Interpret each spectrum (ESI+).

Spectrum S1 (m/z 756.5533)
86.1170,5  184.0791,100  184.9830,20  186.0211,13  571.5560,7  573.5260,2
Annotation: The ion is C42H79NO8P+. A better scan would help confirm this. Some main peaks are unassigned, so the spectrum may be mixed. Observed at 25.9 min.

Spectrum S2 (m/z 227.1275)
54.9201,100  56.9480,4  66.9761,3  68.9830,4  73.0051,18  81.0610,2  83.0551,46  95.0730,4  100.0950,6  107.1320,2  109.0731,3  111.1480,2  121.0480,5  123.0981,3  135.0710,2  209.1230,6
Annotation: Best ion formula, uncertain: C12H19O4+. A better scan would help confirm this. Some main peaks are unassigned, so the spectrum may be mixed. Observed at 25.9 min.

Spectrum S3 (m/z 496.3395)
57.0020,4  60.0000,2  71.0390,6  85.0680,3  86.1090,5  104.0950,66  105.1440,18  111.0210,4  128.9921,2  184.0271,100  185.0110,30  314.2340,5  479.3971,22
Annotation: Best ion formula, uncertain: C24H51NO7P+. Observed at 25.9 min.

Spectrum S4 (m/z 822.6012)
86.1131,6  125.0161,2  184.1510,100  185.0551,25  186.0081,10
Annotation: Best ion formula, uncertain: C47H85NO8P+. Some main peaks are unassigned, so the spectrum may be mixed. Observed at 25.9 min.

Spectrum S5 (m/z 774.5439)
86.1111,5  147.0461,4  184.0750,100 [C12H10NO+]  185.0251,25  186.0851,8  292.3411,2  385.2531,18  390.2751,5 [C20H41NO4P+]  591.6071,3  650.5980,3
Annotation: Best ion formula, uncertain: C45H77NO7P+. Likely class: Glycerophospholipids. (p = 0.74). Observed at 25.9 min.

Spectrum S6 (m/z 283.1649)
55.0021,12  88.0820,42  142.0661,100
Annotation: Best ion formula, uncertain: C14H23N2O4+. A better scan would help confirm this. Observed at 25.9 min.

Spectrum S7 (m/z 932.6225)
86.0610,5  101.9840,4  146.9890,3  184.1051,14  203.1991,3  266.8880,4  282.2550,3  289.9690,2  296.8911,2  305.8740,8  306.1870,12  311.3350,3  321.7090,2  341.3070,4  469.2090,2  506.3310,9 [C25H48NO9+]  533.2840,2  550.3950,2  566.4950,4  573.1270,2  655.5151,100  655.9620,2  796.6580,3
Annotation: Best ion formula, uncertain: C49H91NO13P+. (p = 0.57). Observed at 25.9 min.

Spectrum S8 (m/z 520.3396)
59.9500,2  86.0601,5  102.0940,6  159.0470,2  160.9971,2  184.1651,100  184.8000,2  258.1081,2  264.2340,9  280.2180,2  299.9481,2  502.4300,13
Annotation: The ion is C26H51NO7P+. A better scan would help confirm this. Some main peaks are unassigned, so the spectrum may be mixed. Observed at 25.9 min.

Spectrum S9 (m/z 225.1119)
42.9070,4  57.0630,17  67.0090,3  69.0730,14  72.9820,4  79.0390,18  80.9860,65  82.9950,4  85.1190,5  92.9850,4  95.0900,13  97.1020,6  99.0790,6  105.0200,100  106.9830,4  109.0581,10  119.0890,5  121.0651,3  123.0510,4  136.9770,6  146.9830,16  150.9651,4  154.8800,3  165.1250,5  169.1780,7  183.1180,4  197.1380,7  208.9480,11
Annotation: The ion is C12H17O4+. A better scan would help confirm this. Observed at 25.9 min.

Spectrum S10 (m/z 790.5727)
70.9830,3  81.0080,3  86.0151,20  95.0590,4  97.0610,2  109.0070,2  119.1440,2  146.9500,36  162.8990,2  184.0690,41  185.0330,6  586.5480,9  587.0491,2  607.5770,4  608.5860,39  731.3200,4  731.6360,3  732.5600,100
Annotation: Best ion formula, uncertain: C44H82NNaO7P+. A better scan would help confirm this. Observed at 25.9 min.

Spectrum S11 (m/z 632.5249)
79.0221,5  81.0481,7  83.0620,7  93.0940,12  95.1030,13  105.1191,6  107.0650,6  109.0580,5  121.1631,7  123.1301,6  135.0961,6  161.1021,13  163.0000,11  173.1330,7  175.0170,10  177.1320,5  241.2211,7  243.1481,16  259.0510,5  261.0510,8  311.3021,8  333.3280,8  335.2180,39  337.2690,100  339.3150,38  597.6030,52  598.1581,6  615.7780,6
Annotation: Best ion formula, uncertain: C39H70NO5+. Some main peaks are unassigned, so the spectrum may be mixed. Observed at 25.9 min.

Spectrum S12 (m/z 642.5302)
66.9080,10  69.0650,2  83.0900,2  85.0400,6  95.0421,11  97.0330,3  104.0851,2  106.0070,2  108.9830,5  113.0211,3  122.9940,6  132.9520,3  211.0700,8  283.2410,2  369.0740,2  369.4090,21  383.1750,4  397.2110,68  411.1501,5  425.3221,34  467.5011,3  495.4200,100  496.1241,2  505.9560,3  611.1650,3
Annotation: Best ion formula, uncertain: C37H72NO7+. Observed at 25.9 min.

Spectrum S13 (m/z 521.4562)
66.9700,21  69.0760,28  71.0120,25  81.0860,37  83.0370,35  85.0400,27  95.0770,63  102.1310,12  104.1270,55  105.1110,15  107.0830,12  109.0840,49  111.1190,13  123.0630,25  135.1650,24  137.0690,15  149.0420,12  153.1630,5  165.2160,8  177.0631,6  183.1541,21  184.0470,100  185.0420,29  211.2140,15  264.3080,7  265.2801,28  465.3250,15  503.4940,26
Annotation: The ion is C33H61O4+. A better scan would help confirm this. Observed at 25.9 min.

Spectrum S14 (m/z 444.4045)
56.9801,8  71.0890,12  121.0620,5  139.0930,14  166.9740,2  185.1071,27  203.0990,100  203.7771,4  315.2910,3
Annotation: The ion is C26H54NO4+. A better scan would help confirm this. Some main peaks are unassigned, so the spectrum may be mixed. Observed at 25.9 min.

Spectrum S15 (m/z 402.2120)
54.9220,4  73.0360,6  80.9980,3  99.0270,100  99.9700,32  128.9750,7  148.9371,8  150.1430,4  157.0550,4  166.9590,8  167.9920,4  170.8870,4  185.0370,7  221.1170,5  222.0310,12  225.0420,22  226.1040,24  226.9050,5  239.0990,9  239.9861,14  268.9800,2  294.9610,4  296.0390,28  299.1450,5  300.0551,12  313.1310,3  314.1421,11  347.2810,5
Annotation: Likely siloxane background ion. A better scan would help confirm this. (p = 0.93). Observed at 25.9 min.

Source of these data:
Organism: Homo sapiens
Instrument: Orbitrap Eclipse
Study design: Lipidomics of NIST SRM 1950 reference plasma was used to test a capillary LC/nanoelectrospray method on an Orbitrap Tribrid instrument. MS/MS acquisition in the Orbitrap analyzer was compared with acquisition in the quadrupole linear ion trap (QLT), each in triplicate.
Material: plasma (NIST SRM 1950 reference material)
Method: MS/MS in quadrupole linear ion trap
Project: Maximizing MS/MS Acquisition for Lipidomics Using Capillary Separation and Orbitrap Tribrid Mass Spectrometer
